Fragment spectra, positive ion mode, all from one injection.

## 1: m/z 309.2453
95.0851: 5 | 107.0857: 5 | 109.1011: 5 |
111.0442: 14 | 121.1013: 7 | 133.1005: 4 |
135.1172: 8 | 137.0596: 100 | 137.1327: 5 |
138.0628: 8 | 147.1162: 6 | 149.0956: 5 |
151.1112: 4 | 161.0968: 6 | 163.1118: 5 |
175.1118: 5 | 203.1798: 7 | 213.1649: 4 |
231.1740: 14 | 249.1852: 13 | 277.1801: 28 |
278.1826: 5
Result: Ranked ion formulas (unconfirmed): C19H33O3+ (80% of fragment height). If C19H33O3+: peaks explained: 249.1852 C16H25O2+, 231.1740 C16H23O+, 213.1649 C16H21+, 203.1798 C15H23+, 163.1118 C11H15O+, 161.0968 C11H13O+, 149.0956 C10H13O+, 147.1162 C11H15+, 137.1327 C10H17+, 137.0596 C8H9O2+, 135.1172 C10H15+, 121.1013 C9H13+, 111.0442 C6H7O2+, 109.1011 C8H13+, 107.0857 C8H11+, 95.0851 C7H11+. Observed at 22.9 min.

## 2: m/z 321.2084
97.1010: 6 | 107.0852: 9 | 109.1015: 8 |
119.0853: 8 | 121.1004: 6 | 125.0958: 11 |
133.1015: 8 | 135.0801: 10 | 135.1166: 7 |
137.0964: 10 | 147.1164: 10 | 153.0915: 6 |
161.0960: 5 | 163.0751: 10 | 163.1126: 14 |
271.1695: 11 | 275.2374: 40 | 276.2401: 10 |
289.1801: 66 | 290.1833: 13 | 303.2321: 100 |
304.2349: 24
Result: Best ion formula, uncertain: C19H29O4+. Some main peaks are unassigned, so the spectrum may be mixed. Observed at 21.1 min.

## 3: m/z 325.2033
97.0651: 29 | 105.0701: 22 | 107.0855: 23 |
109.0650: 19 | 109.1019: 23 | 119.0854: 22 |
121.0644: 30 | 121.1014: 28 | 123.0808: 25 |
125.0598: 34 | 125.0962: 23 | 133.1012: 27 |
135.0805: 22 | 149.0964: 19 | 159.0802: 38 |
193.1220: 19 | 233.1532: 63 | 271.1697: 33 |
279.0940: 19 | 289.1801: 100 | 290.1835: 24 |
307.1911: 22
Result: Neutral losses: H2O to 307.1911, 2 H2O to 289.1801, 3 H2O to 271.1697. Ranked ion formulas (unconfirmed): C18H29O5+ (91% of fragment height). If C18H29O5+: peaks explained: 307.1911 C18H27O4+, 289.1801 C18H25O3+, 271.1697 C18H23O2+, 233.1532 C15H21O2+, 193.1220 C12H17O2+, 159.0802 C11H11O+, 149.0964 C10H13O+, 135.0805 C9H11O+, 125.0962 C8H13O+, 125.0598 C7H9O2+, 123.0808 C8H11O+, 121.1014 C9H13+, 121.0644 C8H9O+, 119.0854 C9H11+, 109.1019 C8H13+, 109.0650 C7H9O+, 107.0855 C8H11+, 105.0701 C8H9+, 97.0651 C6H9O+. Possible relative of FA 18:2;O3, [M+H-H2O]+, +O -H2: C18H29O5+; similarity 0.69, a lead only. Observed at 18.6 min.

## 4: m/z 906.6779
99.0799: 7 (C6H11O+) | 104.1071: 6 | 115.0753: 14 (C6H11O2+) |
117.0909: 100 (C6H13O2+) | 118.0947: 7 | 133.0854: 5 |
157.1221: 3 | 175.1325: 16 (C9H19O3+) | 184.0722: 10 |
233.1745: 4 (C12H25O4+)
Result: [M+NH4]+ of C45H92O16, probably CC(O)COC(C)COC(C)COC(C)COC(C)COC(C)COC(C)COC(C)COC(C)COC(C)COC(C)COC(C)COC(C)COC(C)COC(C)CO. Likely class: Organooxygen compounds. Confidence 0.75. Observed at 24.0 min.
Structure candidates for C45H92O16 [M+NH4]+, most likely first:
CC(O)COC(C)COC(C)COC(C)COC(C)COC(C)COC(C)COC(C)COC(C)COC(C)COC(C)COC(C)COC(C)COC(C)COC(C)CO, p=75%
none of these, p=25%

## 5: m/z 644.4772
87.0447: 5 (C4H7O2+) | 89.0595: 12 | 97.1013: 8 (C7H13+) |
102.0674: 15 | 109.1015: 4 | 111.1160: 10 (C8H15+) |
115.0760: 7 (C6H11O2+) | 117.0907: 22 (C6H13O2+) | 124.0799: 14 |
131.0700: 9 (C6H11O3+) | 133.0858: 100 | 134.0893: 6 |
146.0930: 8 | 155.0994: 13 | 168.1059: 5 |
175.0966: 7 (C8H15O4+) | 175.1324: 7 (C9H19O3+) | 177.1121: 54 |
184.0726: 14 | 199.1251: 14 | 221.1384: 18 |
265.1649: 5 (C12H25O6+)
Result: Best ion formula, uncertain: C35H66NO9+. Confidence 0.54. Observed at 25.3 min.

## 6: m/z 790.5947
99.0804: 3 | 115.0754: 9 (C6H11O2+) | 117.0909: 100 (C6H13O2+) |
118.0941: 6 | 133.0861: 3 | 175.1329: 33 (C9H19O3+) |
176.1354: 3 | 233.1748: 11 (C12H25O4+)
Result: [M+NH4]+ of C39H80O14, probably CC(O)COC(C)COC(C)COC(C)COC(C)COC(C)COC(C)COC(C)COC(C)COC(C)COC(C)COC(C)COC(C)CO. Likely class: Organooxygen compounds. Confidence 0.75. Observed at 23.2 min.
Structure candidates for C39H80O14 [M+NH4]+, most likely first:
CC(O)COC(C)COC(C)COC(C)COC(C)COC(C)COC(C)COC(C)COC(C)COC(C)COC(C)COC(C)COC(C)CO, p=75%
none of these, p=25%

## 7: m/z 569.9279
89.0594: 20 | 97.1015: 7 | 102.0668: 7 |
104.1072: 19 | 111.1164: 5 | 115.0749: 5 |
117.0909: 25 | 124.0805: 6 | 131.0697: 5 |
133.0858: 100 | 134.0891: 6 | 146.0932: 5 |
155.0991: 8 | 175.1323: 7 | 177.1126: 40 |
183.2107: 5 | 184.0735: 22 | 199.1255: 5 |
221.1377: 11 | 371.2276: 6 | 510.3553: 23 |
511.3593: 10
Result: By mass alone: 104.1072 C5H14NO+, 97.1015 C7H13+, 89.0594 C4H9O2+. Observed at 25.2 min.

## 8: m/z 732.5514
99.0806: 3 | 101.0963: 2 | 115.0755: 10 (C6H11O2+) |
117.0909: 100 (C6H13O2+) | 118.0940: 7 | 133.0860: 6 |
175.1330: 32 (C9H19O3+) | 176.1352: 5 | 177.1122: 3 |
184.0744: 2 | 233.1751: 11 (C12H25O4+)
Result: [M+NH4]+ of C36H74O13, probably PPG (12), CC(O)COC(C)COC(C)COC(C)COC(C)COC(C)COC(C)COC(C)COC(C)COC(C)COC(C)COC(C)CO. Likely class: Organooxygen compounds. Confidence 0.88. Observed at 22.7 min.
Structure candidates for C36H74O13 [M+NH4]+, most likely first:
PPG (12), CC(O)COC(C)COC(C)COC(C)COC(C)COC(C)COC(C)COC(C)COC(C)COC(C)COC(C)COC(C)CO, p=88%
none of these, p=12%

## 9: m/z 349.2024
93.0693: 5 (C7H9+) | 107.0854: 5 (C8H11+) | 137.0584: 7 |
151.1107: 5 (C10H15O+) | 155.1061: 5 (C9H15O2+) | 195.1380: 7 (C12H19O2+) |
221.1166: 7 (C13H17O3+) | 225.1103: 6 | 261.1462: 6 |
277.2185: 6 | 349.1992: 100 (precursor)
Result: Best ion formula, uncertain: C20H29O5+. Confidence 0.72. Observed at 19.0 min.

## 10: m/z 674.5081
89.0599: 10 (C4H9O2+) | 99.0800: 3 | 101.0591: 4 |
102.0674: 4 | 109.0746: 4 | 115.0751: 10 (C6H11O2+) |
117.0908: 100 (C6H13O2+) | 118.0951: 6 | 124.0805: 5 |
129.0904: 5 (C7H13O2+) | 131.0881: 5 | 133.0856: 34 |
146.0929: 5 | 147.1008: 5 (C7H15O3+) | 175.1331: 33 (C9H19O3+) |
177.1121: 16 (C8H17O4+) | 184.0739: 4 | 191.1276: 4 (C9H19O4+) |
221.1387: 4 (C10H21O5+) | 233.1748: 11 (C12H25O4+) | 586.2786: 6 |
587.2822: 3
Result: [M+NH4]+ of C33H68O12; best candidate, uncertain: PPG (11), CC(O)COC(C)COC(C)COC(C)COC(C)COC(C)COC(C)COC(C)COC(C)COC(C)COC(C)CO. Likely class: Organooxygen compounds. Confidence 0.64. Observed at 22.2 min.
Structure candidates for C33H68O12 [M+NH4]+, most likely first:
PPG (11), CC(O)COC(C)COC(C)COC(C)COC(C)COC(C)COC(C)COC(C)COC(C)COC(C)COC(C)CO, p=64%
none of these, p=36%

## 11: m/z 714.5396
97.0648: 2 | 99.0806: 28 (C6H11O+) | 100.0845: 3 |
101.0961: 6 (C6H13O+) | 115.0751: 23 (C6H11O2+) | 117.0912: 23 (C6H13O2+) |
124.0816: 3 | 133.0862: 13 | 157.1223: 100 (C9H17O2+) |
158.1256: 9 | 175.1331: 8 (C9H19O3+) | 177.1127: 7 (C8H17O4+) |
184.0736: 3 | 215.1632: 9 (C12H23O3+) | 233.1755: 3
Result: Best ion formula, uncertain: C36H76NO12+. Confidence 0.69. Observed at 24.1 min.
Structure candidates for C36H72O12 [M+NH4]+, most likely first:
C=CCOCC(C)OCC(C)OCC(C)OCC(C)OCC(C)OCC(C)OCC(C)OCC(C)OCC(C)OCC(C)OCC(C)O (in silico), p=17%
none of these, p=83%

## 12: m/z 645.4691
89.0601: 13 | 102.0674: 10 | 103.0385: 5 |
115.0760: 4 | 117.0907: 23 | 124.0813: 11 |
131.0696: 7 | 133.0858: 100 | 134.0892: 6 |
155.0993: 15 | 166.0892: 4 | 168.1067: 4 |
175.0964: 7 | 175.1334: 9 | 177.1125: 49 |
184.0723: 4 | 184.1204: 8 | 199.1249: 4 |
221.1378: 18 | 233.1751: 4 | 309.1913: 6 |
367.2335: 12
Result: By mass alone: 103.0385 C4H7O3+, 89.0601 C4H9O2+. Observed at 24.3 min.

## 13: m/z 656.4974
99.0802: 29 (C6H11O+) | 101.0962: 7 (C6H13O+) | 115.0750: 23 (C6H11O2+) |
117.0908: 23 (C6H13O2+) | 133.0859: 14 | 144.0773: 4 |
157.1223: 100 (C9H17O2+) | 158.1259: 8 | 166.0898: 3 |
175.1331: 5 (C9H19O3+) | 177.1117: 8 (C8H17O4+) | 215.1640: 7 (C12H23O3+)
Result: Ion C33H70NO11+, likely [M+NH4]+ of C33H66O11; structure open. Confidence 0.80. Observed at 23.6 min.
Structure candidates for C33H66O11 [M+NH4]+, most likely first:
C=CCOCC(C)OCC(C)OCC(C)OCC(C)OCC(C)OCC(C)OCC(C)OCC(C)OCC(C)OCC(C)O (in silico), p=9%
C=CCOC(C)COC(C)COC(C)COC(C)COC(C)COC(C)COC(C)COC(C)COC(C)COC(C)CO (in silico), p=6%
C=CCOCCCOCCCOCCCOCCCOCCCOCCCOCCCOCCCOCCCOCC(C)O, p=5%
CCC(C)(C)C(=O)OCC(C)OCC(C)OCC(C)OCC(C)OCC(C)OCC(C)OCC(C)OCC(C)OCC(C)O, p=3%
none of these, p=77%

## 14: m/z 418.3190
236.1493: 63 (C10H22NO5+) | 237.1532: 7 | 400.3057: 22 (C22H42NO5+) |
401.3093: 4 | 418.3167: 100 (precursor)
Result: Best ion formula, uncertain: C22H44NO6+. Confidence 0.59. Observed at 22.2 min.

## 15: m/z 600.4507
89.0602: 19 | 97.1012: 9 (C7H13+) | 102.0673: 18 |
103.0389: 11 (C4H7O3+) | 103.0755: 28 (C5H11O2+) | 111.1176: 8 (C8H15+) |
115.0754: 10 (C6H11O2+) | 117.0909: 43 (C6H13O2+) | 124.0810: 20 |
131.0700: 14 (C6H11O3+) | 133.0858: 100 | 134.0896: 8 |
146.0940: 11 | 155.0992: 15 | 161.1168: 17 (C8H17O3+) |
168.1068: 6 | 175.1314: 10 | 177.1122: 58 |
184.0731: 6 | 199.1249: 12 | 221.1383: 16 |
503.3068: 8
Result: Best ion formula, uncertain: C33H62NO8+. Confidence 0.56. Observed at 25.2 min.

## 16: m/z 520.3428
86.0964: 2 | 104.1070: 54 (C5H14NO+) | 105.1105: 3 |
117.0910: 2 | 124.9995: 2 | 133.0862: 3 |
146.9818: 20 | 184.0733: 100 | 185.0766: 5 |
236.1497: 2 | 258.1114: 3 | 313.2741: 9 (C19H37O3+) |
314.2773: 5 | 433.2939: 5 | 459.2488: 9 |
460.2516: 4 | 502.3303: 5 (C26H49NO6P+) | 518.3237: 2 |
520.3406: 15 (precursor)
Result: Tentatively the lipid LPC 18:2 (C26H50NO7P, [M+H]+). Confidence 0.54. Observed at 24.4 min.

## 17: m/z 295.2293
91.0543: 16 (C7H7+) | 93.0698: 27 (C7H9+) | 95.0492: 27 (C6H7O+) |
95.0854: 25 (C7H11+) | 105.0699: 17 (C8H9+) | 107.0852: 33 (C8H11+) |
109.1012: 30 (C8H13+) | 119.0856: 14 (C9H11+) | 121.1010: 20 (C9H13+) |
123.1171: 15 (C9H15+) | 125.0961: 15 (C8H13O+) | 133.1012: 29 |
135.1163: 19 (C10H15+) | 147.1167: 20 (C11H15+) | 149.1319: 13 (C11H17+) |
151.1119: 100 (C10H15O+) | 152.1154: 11 | 161.1323: 20 (C12H17+) |
165.1271: 18 (C11H17O+) | 179.1427: 11 (C12H19O+) | 249.2220: 16 (C17H29O+) |
277.2164: 39 (C18H29O2+)
Result: Likely the lipid FA 18:3;O (C18H30O3, [M+H]+). Confidence 0.70. Observed at 23.3 min.

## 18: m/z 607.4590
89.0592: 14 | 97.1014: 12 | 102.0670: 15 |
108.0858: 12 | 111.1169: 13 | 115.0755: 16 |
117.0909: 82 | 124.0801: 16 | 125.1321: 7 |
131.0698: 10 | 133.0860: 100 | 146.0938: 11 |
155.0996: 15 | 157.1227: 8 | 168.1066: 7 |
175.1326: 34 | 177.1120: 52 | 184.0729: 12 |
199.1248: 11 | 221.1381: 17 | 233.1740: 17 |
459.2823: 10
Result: By mass alone: 157.1227 C9H17O2+, 125.1321 C9H17+, 111.1169 C8H15+, 97.1014 C7H13+, 89.0592 C4H9O2+. Observed at 25.5 min.

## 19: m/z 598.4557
89.0597: 5 (C4H9O2+) | 99.0805: 26 (C6H11O+) | 101.0956: 6 (C6H13O+) |
102.0670: 6 | 115.0749: 29 (C6H11O2+) | 117.0907: 22 (C6H13O2+) |
124.0800: 8 | 133.0857: 37 | 146.0933: 4 |
155.0983: 6 | 157.1223: 100 (C9H17O2+) | 158.1253: 9 |
175.1322: 6 (C9H19O3+) | 177.1124: 18 (C8H17O4+) | 184.0722: 5 |
199.1261: 4 | 215.1631: 8 (C12H23O3+) | 221.1380: 7 (C10H21O5+)
Result: Best ion formula, uncertain: C30H64NO10+. Confidence 0.54. Observed at 23.1 min.
Structure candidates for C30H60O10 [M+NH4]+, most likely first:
C=CCOCC(C)OCC(C)OCC(C)OCC(C)OCC(C)OCC(C)OCC(C)OCC(C)OCC(C)O (in silico), p=12%
none of these, p=88%

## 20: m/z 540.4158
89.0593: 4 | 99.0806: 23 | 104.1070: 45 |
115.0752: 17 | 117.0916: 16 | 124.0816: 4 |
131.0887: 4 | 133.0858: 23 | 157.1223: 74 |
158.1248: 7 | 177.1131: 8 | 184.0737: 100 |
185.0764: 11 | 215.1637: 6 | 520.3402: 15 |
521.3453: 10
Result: By mass alone: 117.0916 C6H13O2+, 104.1070 C5H14NO+. Ranked ion formulas (unconfirmed): C27H58NO9+ (75% of fragment height). Observed at 22.5 min.

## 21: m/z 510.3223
104.1070: 59 (C5H14NO+) | 105.1103: 3 | 124.9996: 2 |
184.0734: 100 | 185.0765: 5 | 236.1487: 2 |
258.1108: 2 | 474.2988: 4 | 492.3082: 26 (C24H47NO7P+) |
493.3129: 7 | 494.3448: 4 | 510.3210: 2 (precursor)
Result: Tentatively the lipid LPC 16:1;O (C24H48NO8P, [M+H]+). Confidence 0.94. Observed at 21.1 min.

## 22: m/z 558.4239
99.0799: 3 | 101.0960: 2 | 104.1072: 2 |
115.0757: 7 (C6H11O2+) | 117.0909: 100 (C6H13O2+) | 118.0946: 6 |
175.1331: 31 (C9H19O3+) | 176.1373: 3 | 184.0734: 28 |
233.1751: 9 (C12H25O4+)
Result: [M+NH4]+ of C27H56O10; best candidate, uncertain: PPG (9), CC(O)COC(C)COC(C)COC(C)COC(C)COC(C)COC(C)COC(C)COC(C)CO. Likely class: Organooxygen compounds. Confidence 0.65. Observed at 20.6 min.
Structure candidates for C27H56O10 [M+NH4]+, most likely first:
PPG (9), CC(O)COC(C)COC(C)COC(C)COC(C)COC(C)COC(C)COC(C)COC(C)CO, p=65%
none of these, p=35%

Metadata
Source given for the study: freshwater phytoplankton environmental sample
MS platform: impact
Preparation in this study: Freeze-dried plankton biomass (~20 mg) ground and extracted 3x with 75% MeOH, evaporated, dissolved in DMSO (4 mg/mL). UHPLC C18 Kinetex column, water/acetonitrile with 0.1% formic acid, Bruker Impact HD ESI-QTOF MS/MS.
Material: plankton net biomass from pond surface water
Method: C18 reversed-phase, ESI positive, Bruker Impact HD QTOF
Setting: eutrophic fishpond
Extract: 75% methanol in water
Title: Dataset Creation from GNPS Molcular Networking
